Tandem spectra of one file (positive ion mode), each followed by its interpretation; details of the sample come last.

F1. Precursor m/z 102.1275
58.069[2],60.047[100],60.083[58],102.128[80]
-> Tentative composition C6H16N+. Some main peaks are unassigned, so the spectrum may be mixed. tR 488 s.

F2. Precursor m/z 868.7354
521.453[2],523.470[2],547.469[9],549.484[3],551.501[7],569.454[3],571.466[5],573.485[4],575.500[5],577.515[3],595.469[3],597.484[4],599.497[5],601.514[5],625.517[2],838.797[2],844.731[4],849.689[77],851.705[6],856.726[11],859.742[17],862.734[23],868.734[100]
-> Composition C55H98NO6+; not identified further. Some main peaks are unassigned, so the spectrum may be mixed. tR 600 s.

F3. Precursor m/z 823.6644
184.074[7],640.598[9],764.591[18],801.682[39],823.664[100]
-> Tentative composition C46H93N2NaO6P+. tR 498 s.

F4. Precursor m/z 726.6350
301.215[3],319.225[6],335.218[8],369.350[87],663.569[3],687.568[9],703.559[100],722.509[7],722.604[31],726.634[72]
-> Tentative composition C47H84NO4+. A better scan would help confirm this. tR 515 s.

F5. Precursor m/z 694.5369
147.044[8] <C9H7O2+>,149.023[10] <C8H5O3+>,149.059[44] <C9H9O2+>,163.111[6] <C11H15O+>,165.054[22] <C9H9O3+>,167.034[2],167.071[13] <C9H11O3+>,191.074[6],203.106[11] <C13H15O2+>,205.134[2],219.179[5],221.117[31] <C13H17O3+>,222.126[3],259.168[37] <C17H23O2+>,277.179[6] <C17H25O3+>,279.095[2],279.162[9],391.281[36],407.247[4],413.267[52] <C19H42O7P+>,419.349[68],436.342[25],473.393[17],475.412[83],529.458[100] <C35H61O3+>,531.443[5] <C34H59O4+>,531.479[10] <C35H63O3+>,548.500[48] <C35H66NO3+>,579.533[77],694.533[14] <precursor>
-> Tentative composition C37H77NO8P+. A better scan would help confirm this. (p = 0.70). tR 503 s.

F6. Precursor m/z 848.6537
184.073[19] <C5H15NO4P+>,650.579[12],774.572[19] <C46H81NO6P+ loss of C4H10O>,789.589[2],790.618[8],814.627[58],833.645[85],848.650[100] <precursor>
-> Tentative composition C50H91NO7P+. A better scan would help confirm this. (p = 0.64). tR 467 s.

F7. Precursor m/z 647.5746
133.100[5] <C10H13+>,135.118[5] <C10H15+>,145.099[4],147.116[12] <C11H15+>,149.134[6] <C11H17+>,159.117[4],161.132[10] <C12H17+>,173.135[2],175.149[5] <C13H19+>,179.142[3],189.164[4],199.153[2],215.191[2],217.194[2],219.210[3],233.224[5] <C17H29+>,259.239[8],273.261[3],277.215[4] <C18H29O2+>,279.231[4] <C18H31O2+>,285.256[2],313.288[2],367.336[25] <C27H43+>,369.155[3],369.351[100] <C27H45+>,647.573[26] <precursor>
-> Probably CE 18:3, C45H74O2, as [M+H]+. (p = 0.88). tR 568 s.

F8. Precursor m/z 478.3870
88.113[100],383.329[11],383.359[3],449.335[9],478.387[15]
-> Tentative composition C29H52NO4+. A better scan would help confirm this. tR 510 s.

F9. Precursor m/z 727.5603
161.131[2],243.208[2],277.217[2],295.226[6],359.217[7] <C20H32NaO4+>,369.350[100],605.545[6],645.541[7],645.595[6],663.568[11],698.603[56],727.559[76] <precursor>
-> Probably CE 20:4;O2, C47H76O4, as [M+Na]+. Another ion of the same compound would help confirm this. (p = 0.79). tR 513 s.

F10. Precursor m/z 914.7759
184.072[2],575.499[2],597.484[13] <C39H65O4+>,599.496[4],601.512[4],603.533[5] <C39H71O4+>,747.634[3],758.566[6],776.686[12],854.699[28],861.727[3],879.739[100] <C57H99O6+ loss of H2O + NH3>,914.774[47] <precursor>
-> Likely formula C57H100O7 ([M+NH4]+, ion C57H104NO7+). Likely class: Glycerolipids. A better scan would help confirm this. (p = 0.91). tR 552 s.

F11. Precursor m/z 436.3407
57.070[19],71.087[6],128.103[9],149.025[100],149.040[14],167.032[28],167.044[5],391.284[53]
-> Likely formula C26H42O4 ([M+NH4]+, ion C26H46NO4+). tR 465 s.

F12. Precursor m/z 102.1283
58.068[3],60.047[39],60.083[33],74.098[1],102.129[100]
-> Tentative composition C6H16N+. tR 692 s.

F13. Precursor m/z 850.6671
184.073[12] <C5H15NO4P+>,640.599[8],764.588[17] <C45H83NO6P+ loss of C5H10O>,791.608[2],801.679[7],823.663[54] <C49H92O7P+ loss of HCN>,850.667[100] <precursor>
-> Probably PC O-42:5, C50H92NO7P, as [M+H]+. (p = 0.71). tR 498 s.

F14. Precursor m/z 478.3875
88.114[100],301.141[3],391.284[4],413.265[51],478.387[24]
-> Tentative composition C29H52NO4+. This spectrum alone may not be enough to confirm it. Some main peaks are unassigned, so the spectrum may be mixed. tR 693 s.

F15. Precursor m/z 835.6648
184.074[3],652.598[11],776.591[20] <C44H84NNaO6P+ loss of C3H9N>,814.684[11],832.985[1],835.663[100] <precursor>
-> Likely formula C47H93N2O6P ([M+Na]+, ion C47H93N2NaO6P+). (p = 0.81). tR 480 s.

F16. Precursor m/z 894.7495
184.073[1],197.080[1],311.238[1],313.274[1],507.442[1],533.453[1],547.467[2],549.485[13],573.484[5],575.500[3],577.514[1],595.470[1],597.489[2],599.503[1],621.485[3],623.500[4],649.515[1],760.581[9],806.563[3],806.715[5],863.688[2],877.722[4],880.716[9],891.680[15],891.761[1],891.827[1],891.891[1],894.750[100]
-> Tentative composition C57H100NO6+. tR 605 s.

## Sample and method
Species: Homo sapiens
Material: plasma
Study: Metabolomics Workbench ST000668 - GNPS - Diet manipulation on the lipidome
